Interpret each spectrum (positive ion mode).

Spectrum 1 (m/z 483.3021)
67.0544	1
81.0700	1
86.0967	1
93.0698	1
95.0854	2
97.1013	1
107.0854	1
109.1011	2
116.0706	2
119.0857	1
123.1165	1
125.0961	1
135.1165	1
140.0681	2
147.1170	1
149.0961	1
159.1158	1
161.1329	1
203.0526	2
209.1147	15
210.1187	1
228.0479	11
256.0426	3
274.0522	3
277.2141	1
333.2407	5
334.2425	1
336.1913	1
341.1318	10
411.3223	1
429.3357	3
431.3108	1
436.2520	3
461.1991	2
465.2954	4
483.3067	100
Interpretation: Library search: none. No formula scored well. Fragments with one fitting formula: 147.1170 C11H15+, 135.1165 C10H15+, 116.0706 C5H10NO2+, 109.1011 C8H13+, 95.0854 C7H11+, 86.0967 C5H12N+, 81.0700 C6H9+, 67.0544 C5H7+. RT = 286 s

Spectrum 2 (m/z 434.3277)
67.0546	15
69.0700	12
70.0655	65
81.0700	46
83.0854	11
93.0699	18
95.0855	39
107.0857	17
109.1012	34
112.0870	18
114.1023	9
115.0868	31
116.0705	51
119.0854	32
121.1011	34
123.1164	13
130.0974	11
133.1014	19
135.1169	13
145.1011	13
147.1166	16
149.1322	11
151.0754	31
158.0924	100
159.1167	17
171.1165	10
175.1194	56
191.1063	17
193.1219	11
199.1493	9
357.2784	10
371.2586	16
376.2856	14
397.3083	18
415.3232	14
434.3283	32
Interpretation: The ion is C26H44NO4+. This scan alone may not settle the call. Confidence 0.98. RT = 287 s

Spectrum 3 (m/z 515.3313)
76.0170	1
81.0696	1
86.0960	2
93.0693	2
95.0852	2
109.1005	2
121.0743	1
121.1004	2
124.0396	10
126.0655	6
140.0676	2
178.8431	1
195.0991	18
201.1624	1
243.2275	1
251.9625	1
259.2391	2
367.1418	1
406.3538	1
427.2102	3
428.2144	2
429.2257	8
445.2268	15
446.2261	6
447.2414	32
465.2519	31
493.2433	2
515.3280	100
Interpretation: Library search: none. No formula scored well. Fragments with one fitting formula: 126.0655 C5H8N3O+, 124.0396 C6H6NO2+, 109.1005 C8H13+, 95.0852 C7H11+, 86.0960 C5H12N+. RT = 288 s

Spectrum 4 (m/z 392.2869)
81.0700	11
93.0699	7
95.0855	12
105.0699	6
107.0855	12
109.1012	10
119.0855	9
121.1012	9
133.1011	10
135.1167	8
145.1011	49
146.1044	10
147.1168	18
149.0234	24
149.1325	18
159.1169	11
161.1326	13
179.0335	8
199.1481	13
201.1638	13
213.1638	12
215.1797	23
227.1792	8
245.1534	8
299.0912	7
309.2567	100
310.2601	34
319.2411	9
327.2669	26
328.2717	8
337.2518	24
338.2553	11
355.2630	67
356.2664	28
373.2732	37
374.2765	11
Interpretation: [M+H]+ of C24H38O4; a weak lead is 12-Ketolithocholic acid, CC(CCC(=O)O)C1CCC2C3CCC4CC(O)CCC4(C)C3CC(=O)C12C or something close to it. What was isolated is the M+1 isotope of that ion. Confidence 0.65. RT = 289 s

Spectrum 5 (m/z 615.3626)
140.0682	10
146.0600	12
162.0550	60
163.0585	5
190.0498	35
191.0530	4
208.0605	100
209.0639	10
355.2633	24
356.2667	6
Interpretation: Peaks explained: 208.0605 C10H10NO4+, 190.0498 C10H8NO3+, 162.0550 C9H8NO2+. Ion formula probably C34H51N2O8+. Class: Steroids and steroid derivatives. Confidence 0.65. RT = 289 s

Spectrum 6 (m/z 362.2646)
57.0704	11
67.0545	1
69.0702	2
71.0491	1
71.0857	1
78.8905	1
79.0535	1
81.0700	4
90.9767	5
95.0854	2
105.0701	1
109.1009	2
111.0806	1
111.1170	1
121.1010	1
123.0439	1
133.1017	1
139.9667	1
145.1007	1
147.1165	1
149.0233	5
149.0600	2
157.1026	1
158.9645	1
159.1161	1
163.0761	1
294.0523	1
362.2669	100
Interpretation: Ion formula probably C20H37NNaO3+. This scan alone may not settle the call. Confidence 0.64. RT = 290 s

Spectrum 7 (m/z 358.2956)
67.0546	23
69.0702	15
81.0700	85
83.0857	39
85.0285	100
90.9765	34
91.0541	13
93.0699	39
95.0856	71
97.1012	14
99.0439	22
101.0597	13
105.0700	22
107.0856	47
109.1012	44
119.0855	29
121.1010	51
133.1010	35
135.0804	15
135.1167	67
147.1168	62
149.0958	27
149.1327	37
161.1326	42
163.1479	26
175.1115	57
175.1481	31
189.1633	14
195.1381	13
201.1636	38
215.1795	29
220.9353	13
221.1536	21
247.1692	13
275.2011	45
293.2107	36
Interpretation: C20H40NO4+; most likely C20H36O4 as [M+NH4]+. No structure assigned. This scan alone may not settle the call. Confidence 0.83. RT = 292 s

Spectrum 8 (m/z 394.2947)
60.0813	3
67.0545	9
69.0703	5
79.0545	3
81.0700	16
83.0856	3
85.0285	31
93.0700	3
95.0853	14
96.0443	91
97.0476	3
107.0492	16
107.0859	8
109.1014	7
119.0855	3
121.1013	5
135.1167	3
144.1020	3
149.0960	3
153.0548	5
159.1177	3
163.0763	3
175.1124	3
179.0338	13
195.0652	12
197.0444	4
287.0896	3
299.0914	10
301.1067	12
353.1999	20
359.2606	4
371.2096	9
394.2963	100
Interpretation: Fragments: 179.0338 C9H7O4+, 107.0492 C7H7O+, 96.0443 C5H6NO+, 95.0853 C7H11+, 85.0285 C4H5O2+, 81.0700 C6H9+. Ion formula probably C23H40NO4+. Confidence 0.79. RT = 292 s

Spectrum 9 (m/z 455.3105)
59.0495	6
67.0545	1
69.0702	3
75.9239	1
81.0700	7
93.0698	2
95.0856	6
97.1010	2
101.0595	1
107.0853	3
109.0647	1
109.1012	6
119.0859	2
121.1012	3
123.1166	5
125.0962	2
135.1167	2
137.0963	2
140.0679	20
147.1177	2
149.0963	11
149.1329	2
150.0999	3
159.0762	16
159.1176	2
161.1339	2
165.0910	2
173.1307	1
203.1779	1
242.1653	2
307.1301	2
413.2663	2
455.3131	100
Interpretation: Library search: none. No formula scored well. Fragments with one fitting formula: 159.0762 C6H11N2O3+, 149.0963 C10H13O+, 123.1166 C9H15+, 109.1012 C8H13+, 95.0856 C7H11+, 81.0700 C6H9+, 69.0702 C5H9+, 59.0495 C3H7O+. RT = 292 s

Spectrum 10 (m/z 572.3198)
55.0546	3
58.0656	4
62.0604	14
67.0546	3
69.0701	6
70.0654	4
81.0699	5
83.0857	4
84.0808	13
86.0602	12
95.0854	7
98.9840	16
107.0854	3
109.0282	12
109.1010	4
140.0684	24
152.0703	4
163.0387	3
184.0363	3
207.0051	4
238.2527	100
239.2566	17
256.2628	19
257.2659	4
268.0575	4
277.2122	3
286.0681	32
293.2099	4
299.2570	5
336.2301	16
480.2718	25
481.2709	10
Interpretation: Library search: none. No formula scored well. Fragments with one fitting formula: 95.0854 C7H11+, 86.0602 C4H8NO+, 84.0808 C5H10N+, 69.0701 C5H9+, 62.0604 C2H8NO+. RT = 294 s

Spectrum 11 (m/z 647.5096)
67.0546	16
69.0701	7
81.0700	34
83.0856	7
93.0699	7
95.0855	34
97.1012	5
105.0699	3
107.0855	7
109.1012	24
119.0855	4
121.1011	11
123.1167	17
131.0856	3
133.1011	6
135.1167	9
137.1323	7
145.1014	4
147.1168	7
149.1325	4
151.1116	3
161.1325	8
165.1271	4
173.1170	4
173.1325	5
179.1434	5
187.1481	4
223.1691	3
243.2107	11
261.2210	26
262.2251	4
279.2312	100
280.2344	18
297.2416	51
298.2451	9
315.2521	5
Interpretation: Ion formula probably C36H71O9+. This ion alone may not settle the call. Confidence 0.75. RT = 294 s

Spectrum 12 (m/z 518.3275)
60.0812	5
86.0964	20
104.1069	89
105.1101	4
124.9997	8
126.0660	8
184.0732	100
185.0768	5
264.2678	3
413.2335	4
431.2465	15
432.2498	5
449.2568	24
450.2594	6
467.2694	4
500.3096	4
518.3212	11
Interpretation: Peaks explained: 184.0732 C5H15NO4P+, 104.1069 C5H14NO+. C26H49NO7P+; most likely C26H48NO7P as [M+H]+. No structure assigned. Confidence 0.87. RT = 295 s

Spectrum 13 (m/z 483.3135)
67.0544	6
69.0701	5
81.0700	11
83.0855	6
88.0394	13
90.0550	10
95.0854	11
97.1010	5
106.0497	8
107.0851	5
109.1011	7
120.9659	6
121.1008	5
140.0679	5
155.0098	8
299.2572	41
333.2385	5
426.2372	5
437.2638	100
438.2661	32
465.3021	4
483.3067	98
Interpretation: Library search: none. No formula scored well. Fragments with one fitting formula: 109.1011 C8H13+, 106.0497 C3H8NO3+, 95.0854 C7H11+, 90.0550 C3H8NO2+, 88.0394 C3H6NO2+, 83.0855 C6H11+, 81.0700 C6H9+, 67.0544 C5H7+. RT = 295 s

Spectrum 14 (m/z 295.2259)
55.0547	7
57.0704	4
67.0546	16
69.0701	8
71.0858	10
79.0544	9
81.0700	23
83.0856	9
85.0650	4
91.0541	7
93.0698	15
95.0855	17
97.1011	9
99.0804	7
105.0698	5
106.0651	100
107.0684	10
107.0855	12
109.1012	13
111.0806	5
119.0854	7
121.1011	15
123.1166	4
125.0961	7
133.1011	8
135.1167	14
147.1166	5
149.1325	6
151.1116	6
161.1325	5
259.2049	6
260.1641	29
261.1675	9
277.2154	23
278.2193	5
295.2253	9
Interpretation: Peaks explained: 277.2154 C18H29O2+, 81.0700 C6H9+. The ion is C18H31O3+. Confidence 1.00. RT = 296 s

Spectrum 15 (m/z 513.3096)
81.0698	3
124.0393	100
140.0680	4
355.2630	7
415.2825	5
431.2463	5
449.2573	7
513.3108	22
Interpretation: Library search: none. Candidate ion formulas, none certain: C25H45N4O5S+, score 0.13. RT = 296 s

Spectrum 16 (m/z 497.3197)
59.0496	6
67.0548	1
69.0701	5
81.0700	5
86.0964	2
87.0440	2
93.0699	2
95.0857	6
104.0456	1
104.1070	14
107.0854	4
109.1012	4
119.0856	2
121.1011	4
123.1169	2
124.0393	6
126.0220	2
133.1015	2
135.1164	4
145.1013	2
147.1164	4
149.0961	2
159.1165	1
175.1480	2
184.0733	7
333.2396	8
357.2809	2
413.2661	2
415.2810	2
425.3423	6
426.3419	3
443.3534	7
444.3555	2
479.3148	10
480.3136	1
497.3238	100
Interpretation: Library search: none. No formula scored well. Fragments with one fitting formula: 135.1164 C10H15+, 109.1012 C8H13+, 107.0854 C8H11+, 104.1070 C5H14NO+, 95.0857 C7H11+, 81.0700 C6H9+, 69.0701 C5H9+, 59.0496 C3H7O+. RT = 299 s

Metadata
Species: Mus musculus
Acquired on: Q Exactive
Strain: C57BL/6N
Material: feces
Method: C18 UHPLC, Q Exactive, positive mode
Dataset: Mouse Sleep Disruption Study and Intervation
